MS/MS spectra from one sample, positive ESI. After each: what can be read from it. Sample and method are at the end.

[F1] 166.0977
166.0976;244 "precursor", 148.0862;36, 125.0825;142, 125.0714;104 "C6H9N2O+ loss of C2H3N", 124.0873;999 "C6H10N3+ loss of C2H2O", 123.0808;18, 109.0654;20, 107.0860;16, 99.1040;17, 84.0452;23, 83.0609;17, 54.9534;14
Interpretation: C8H12N3O+; most likely C8H11N3O as [M+H]+. No structure assigned. It comes off at 5.7 min.
Possible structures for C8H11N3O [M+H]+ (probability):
N-(2,5-dimethylpyrimidin-4-yl)acetamide, CC(=O)Nc1nc(C)ncc1C (in silico), p=0.09
CC(=O)Nc1cnc(C)nc1C (in silico), p=0.04
CC(=O)Nc1nc(C)cnc1C (in silico), p=0.04
other, p=0.83

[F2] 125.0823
125.0826;999 "precursor", 107.0608;33, 84.0563;71 "C3H6N3+ loss of C2H3N", 84.0451;134, 83.0611;115 "C4H7N2+ loss of CH2N2"
Interpretation: Composition C5H9N4+; not identified further. It comes off at 5.8 min.

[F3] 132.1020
132.1022;750 "precursor", 121.9665;430, 115.9647;15, 103.9561;102, 97.0096;12, 89.0025;13, 88.0053;22, 86.0972;81 "C5H12N+ loss of CH2O2", 73.0292;999 "C3H5O2+ loss of C3H9N", 62.9299;495, 60.0816;342 "C3H10N+ loss of C3H4O2"
Interpretation: C6H14NO2+; most likely C6H14NO2 as [M]+. No structure assigned. It comes off at 5.8 min.
Possible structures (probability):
2-formyloxyethyl(trimethyl)azanium, C[N+](C)(C)CCOC=O as [M]+, p=0.26
Beta-alanine betaine, C[N+](C)(C)CCC(=O)[O-] as [M+H]+, p=0.11
other, p=0.63

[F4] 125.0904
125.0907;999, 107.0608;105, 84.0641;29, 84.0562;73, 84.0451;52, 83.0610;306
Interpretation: No formula scored well. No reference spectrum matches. It comes off at 5.8 min.

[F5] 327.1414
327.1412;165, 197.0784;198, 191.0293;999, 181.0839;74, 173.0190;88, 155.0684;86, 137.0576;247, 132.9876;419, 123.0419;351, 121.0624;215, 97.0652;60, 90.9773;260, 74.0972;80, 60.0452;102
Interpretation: Tentative composition C14H24NaO7+. This spectrum alone may not be enough to confirm it. Some main peaks are unassigned, so the spectrum may be mixed. It comes off at 5.8 min.

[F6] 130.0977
130.0980;75 "precursor", 89.0605;54, 88.1130;33, 88.0766;32, 87.0925;23, 87.0049;25, 85.0407;20, 72.0454;25, 71.0611;162 "C3H7N2+ loss of C2H5NO", 71.0500;53 "C4H7O+ loss of CH5N3", 70.0659;49 "C4H8N+ loss of CH4N2O", 60.0454;36, 59.0612;999 "C2H7N2+ loss of C3H5NO", 57.0708;22
Interpretation: C5H12N3O+; most likely C5H11N3O as [M+H]+. No structure assigned. It comes off at 5.8 min.

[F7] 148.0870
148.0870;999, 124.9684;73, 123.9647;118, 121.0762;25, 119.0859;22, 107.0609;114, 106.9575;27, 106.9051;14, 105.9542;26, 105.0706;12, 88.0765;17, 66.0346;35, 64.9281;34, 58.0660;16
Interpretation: Composition C8H10N3+; not identified further. May be an in-source fragment. It comes off at 5.8 min.

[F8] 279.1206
279.1217;999 "precursor", 272.2547;54, 221.1154;127 "C11H18NaO3+ loss of C2H2O2", 191.1057;49 "C10H16NaO2+ loss of C3H4O3", 177.0897;46 "C9H14NaO2+", 149.0241;86 "C8H5O3+", 123.0818;48, 123.0419;67 "C5H8NaO2+", 109.1018;50 "C8H13+", 81.0711;63, 69.0707;50 "C5H9+"
Interpretation: Tentative composition C13H20NaO5+. It comes off at 5.8 min.
Possible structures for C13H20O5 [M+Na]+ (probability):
O=C(O)C1=CC(C2CC2)CC(OCCCCO)O1, p=0.19
CCOC(=O)CCC1(C(=O)OCC)CCCC1=O, p=0.13
[4-(ethenoxycarbonyloxymethyl)cyclohexyl]methyl acetate, C=COC(=O)OCC1CCC(COC(C)=O)CC1, p=0.05
other, p=0.63

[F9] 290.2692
290.2690;999 "precursor", 242.2481;352 "C15H32NO+ loss of CH4O2", 169.0863;117, 139.1119;28 "C9H15O+", 127.0759;22 "C7H11O2+", 122.0818;62 "C4H12NO3+", 118.0867;35 "C5H12NO2+", 111.0445;24, 88.0761;48 "C4H10NO+", 83.0860;41 "C6H11+", 74.0608;62 "C3H8NO+", 58.0659;36 "C3H8N+", 56.0503;48 "C3H6N+", 55.0551;35 "C4H7+"
Interpretation: C16H36NO3+; most likely C16H35NO3 as [M+H]+. No structure assigned. It comes off at 5.9 min.
Possible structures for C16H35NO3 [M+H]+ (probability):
N,N-bis(2-hydroxyethyl)dodecan-1-amine oxide, CCCCCCCCCCCC[N+]([O-])(CCO)CCO, p=0.10
other, p=0.90

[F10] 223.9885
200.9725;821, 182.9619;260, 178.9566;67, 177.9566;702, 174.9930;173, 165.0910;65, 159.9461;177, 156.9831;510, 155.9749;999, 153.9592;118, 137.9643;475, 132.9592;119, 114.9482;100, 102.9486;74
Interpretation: Likely inorganic or metal-containing ion. It comes off at 5.9 min.

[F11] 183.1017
177.9568;121, 155.9747;251, 141.9835;129, 137.9640;110, 137.0961;100 "C9H13O+ loss of CH2O2", 132.9587;110, 123.0808;408 "C8H11O+ loss of C2H4O2", 118.9677;303, 114.9486;108, 113.9640;137, 105.0340;999 "C7H5O+ loss of C3H10O2", 102.9486;75, 100.9572;75, 95.0861;153 "C7H11+ loss of C3H4O3"
Interpretation: Tentative composition C10H15O3+. This spectrum alone may not be enough to confirm it. It comes off at 5.9 min.

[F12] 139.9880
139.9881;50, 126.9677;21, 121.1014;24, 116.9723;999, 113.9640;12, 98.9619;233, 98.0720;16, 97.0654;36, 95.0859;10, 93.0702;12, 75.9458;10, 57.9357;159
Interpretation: Likely inorganic or metal-containing ion. It comes off at 5.9 min.

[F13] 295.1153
295.1155;999 "precursor", 237.1099;111 "C11H18NaO4+ loss of C2H2O2", 221.1144;75 "C11H18NaO3+ loss of C2H2O3", 207.0995;103 "C10H16NaO3+ loss of C3H4O3", 181.0837;136 "C8H14NaO3+", 163.0733;61 "C8H12NaO2+", 137.0576;47 "C6H10NaO2+", 123.0806;55 "C8H11O+", 123.0420;295 "C5H8NaO2+", 121.1013;42 "C9H13+", 109.1015;80 "C8H13+", 109.0653;45 "C7H9O+", 97.0653;41 "C6H9O+", 95.0859;59 "C7H11+"
Interpretation: Tentative composition C13H20NaO6+. It comes off at 5.9 min.

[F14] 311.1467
311.1463;992 "precursor", 237.1096;247 "C11H18NaO4+ loss of C3H6O2", 197.0779;131, 181.0838;505 "C8H14NaO3+", 179.0680;164 "C8H12NaO3+", 137.0579;413 "C6H10NaO2+", 123.0810;232 "C8H11O+", 123.0420;999 "C5H8NaO2+", 121.0626;173 "C6H10NaO+", 109.1015;175 "C8H13+", 99.0445;178 "C5H7O2+", 97.0656;189 "C6H9O+", 69.0707;177 "C5H9+", 60.0453;169
Interpretation: Tentative composition C14H24NaO6+. This spectrum alone may not be enough to confirm it. It comes off at 5.9 min.

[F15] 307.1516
251.1263;493 "C12H20NaO4+ loss of C3H4O", 251.0889;596 "C11H16NaO5+ loss of C4H8", 249.1108;461 "C12H18NaO4+ loss of C3H6O", 207.0981;566, 179.0683;804 "C8H12NaO3+", 169.0480;610 "C6H10NaO4+", 163.0729;487 "C8H12NaO2+", 125.0219;457 "C4H6NaO3+", 123.0806;999 "C8H11O+", 123.0420;698 "C5H8NaO2+", 113.0597;582 "C6H9O2+", 109.1016;679 "C8H13+", 109.0652;811 "C7H9O+", 97.0653;872 "C6H9O+"
Interpretation: Tentative composition C15H24NaO5+. It comes off at 5.9 min.

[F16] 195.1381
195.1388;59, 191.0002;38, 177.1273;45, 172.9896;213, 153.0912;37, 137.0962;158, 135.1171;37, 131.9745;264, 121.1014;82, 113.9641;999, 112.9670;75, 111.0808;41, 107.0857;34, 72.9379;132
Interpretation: Composition C12H19O2+; not identified further. Some main peaks are unassigned, so the spectrum may be mixed. It comes off at 5.9 min.

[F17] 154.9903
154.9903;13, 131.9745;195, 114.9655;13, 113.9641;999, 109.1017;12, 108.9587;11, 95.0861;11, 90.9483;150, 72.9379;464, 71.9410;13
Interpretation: Likely inorganic or metal-containing ion. It comes off at 6.0 min.

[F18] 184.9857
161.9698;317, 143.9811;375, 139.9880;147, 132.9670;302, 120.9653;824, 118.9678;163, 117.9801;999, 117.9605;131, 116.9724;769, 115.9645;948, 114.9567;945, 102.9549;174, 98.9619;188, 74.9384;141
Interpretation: Likely inorganic or metal-containing ion. It comes off at 6.0 min.

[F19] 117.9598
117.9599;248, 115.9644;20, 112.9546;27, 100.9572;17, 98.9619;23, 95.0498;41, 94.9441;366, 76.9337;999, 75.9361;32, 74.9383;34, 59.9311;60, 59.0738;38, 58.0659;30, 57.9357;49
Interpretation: Likely inorganic or metal-containing ion. It comes off at 6.0 min.

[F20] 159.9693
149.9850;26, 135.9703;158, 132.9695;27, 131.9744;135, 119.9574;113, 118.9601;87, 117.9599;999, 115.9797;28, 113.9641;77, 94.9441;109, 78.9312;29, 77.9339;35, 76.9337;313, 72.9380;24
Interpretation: Likely inorganic or metal-containing ion. It comes off at 6.0 min.

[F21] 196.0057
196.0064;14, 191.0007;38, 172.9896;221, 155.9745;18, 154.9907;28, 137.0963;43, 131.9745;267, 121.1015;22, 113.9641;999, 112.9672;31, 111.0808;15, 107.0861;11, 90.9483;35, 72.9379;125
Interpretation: Likely inorganic or metal-containing ion. It comes off at 6.0 min.

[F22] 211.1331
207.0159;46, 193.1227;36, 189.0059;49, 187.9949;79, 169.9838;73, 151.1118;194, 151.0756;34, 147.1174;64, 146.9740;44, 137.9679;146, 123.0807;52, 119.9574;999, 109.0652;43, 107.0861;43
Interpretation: Composition C12H19O3+; not identified further. Another ion of the same compound would help confirm this. Some main peaks are unassigned, so the spectrum may be mixed. It comes off at 6.0 min.

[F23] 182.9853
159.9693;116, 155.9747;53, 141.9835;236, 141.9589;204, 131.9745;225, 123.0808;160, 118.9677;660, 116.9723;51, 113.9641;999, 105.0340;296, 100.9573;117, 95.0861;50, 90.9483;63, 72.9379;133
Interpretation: Likely inorganic or metal-containing ion. It comes off at 6.0 min.

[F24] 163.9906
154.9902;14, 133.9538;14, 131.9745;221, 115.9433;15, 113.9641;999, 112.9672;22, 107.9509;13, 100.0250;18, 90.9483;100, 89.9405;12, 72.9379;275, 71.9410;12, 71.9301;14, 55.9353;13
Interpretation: Likely inorganic or metal-containing ion. It comes off at 6.0 min.

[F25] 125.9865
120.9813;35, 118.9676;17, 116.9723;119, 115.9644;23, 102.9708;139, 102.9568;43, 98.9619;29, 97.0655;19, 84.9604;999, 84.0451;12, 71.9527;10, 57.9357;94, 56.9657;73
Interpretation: Likely inorganic or metal-containing ion. It comes off at 6.0 min.

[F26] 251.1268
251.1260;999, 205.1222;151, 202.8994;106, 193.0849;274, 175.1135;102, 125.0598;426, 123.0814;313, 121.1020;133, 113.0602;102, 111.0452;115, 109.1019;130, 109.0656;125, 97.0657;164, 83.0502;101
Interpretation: Mass differences fit CH2O2 to 205.1222. Low-mass fragments fit 125.0598 C7H9O2+, 121.1020 C9H13+, 113.0602 C6H9O2+, 109.1019 C8H13+, 109.0656 C7H9O+. No formula scored well. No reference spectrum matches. It comes off at 6.0 min.

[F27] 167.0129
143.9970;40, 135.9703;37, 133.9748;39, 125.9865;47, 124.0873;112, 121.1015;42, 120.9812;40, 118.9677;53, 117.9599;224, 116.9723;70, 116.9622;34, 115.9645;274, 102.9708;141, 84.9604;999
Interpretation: Likely inorganic or metal-containing ion. It comes off at 6.1 min.

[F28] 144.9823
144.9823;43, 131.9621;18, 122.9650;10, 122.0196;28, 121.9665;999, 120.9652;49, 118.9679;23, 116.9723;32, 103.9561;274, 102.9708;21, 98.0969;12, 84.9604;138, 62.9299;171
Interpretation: Likely inorganic or metal-containing ion. It comes off at 6.1 min.

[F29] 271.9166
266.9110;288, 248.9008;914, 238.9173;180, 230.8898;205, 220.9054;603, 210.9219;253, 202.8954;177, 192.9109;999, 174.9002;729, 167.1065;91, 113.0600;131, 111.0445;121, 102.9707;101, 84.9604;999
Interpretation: Likely inorganic or metal-containing ion. It comes off at 6.1 min.

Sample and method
Instrument: Q Exactive
Method: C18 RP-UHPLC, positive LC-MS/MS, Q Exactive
Run type: blank
Study: SEED - Hyperbaric Follow-Up Nov 2020
